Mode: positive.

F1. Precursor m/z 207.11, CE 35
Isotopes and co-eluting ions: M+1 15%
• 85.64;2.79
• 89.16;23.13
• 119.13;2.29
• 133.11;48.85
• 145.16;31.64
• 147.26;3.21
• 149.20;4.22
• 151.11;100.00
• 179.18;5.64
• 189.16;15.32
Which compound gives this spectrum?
Ion formula probably C11H15N2O2+. Another ion of the same compound would help confirm this. Eluted at 15.0 min.

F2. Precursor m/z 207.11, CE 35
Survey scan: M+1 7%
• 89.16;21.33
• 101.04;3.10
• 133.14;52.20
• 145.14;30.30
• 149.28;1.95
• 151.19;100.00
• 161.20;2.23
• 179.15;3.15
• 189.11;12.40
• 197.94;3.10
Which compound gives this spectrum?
Ion formula probably C11H15N2O2+. Another ion of the same compound would help confirm this. Eluted at 15.0 min.

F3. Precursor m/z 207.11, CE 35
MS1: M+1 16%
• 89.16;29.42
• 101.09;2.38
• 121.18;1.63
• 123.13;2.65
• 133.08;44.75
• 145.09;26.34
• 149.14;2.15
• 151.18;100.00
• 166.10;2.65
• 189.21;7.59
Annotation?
Ion formula probably C11H15N2O2+. Another ion of the same compound would help confirm this. Eluted at 15.0 min.

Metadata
Source given for the study: Spinacia oleracea
MS platform: LTQ-FT (Thermo Fisher Scientific)
Sample metadata: treatment: UV cut film; organism: Spinacia oleracea; cultivar: Kanaji; tissue: leaf
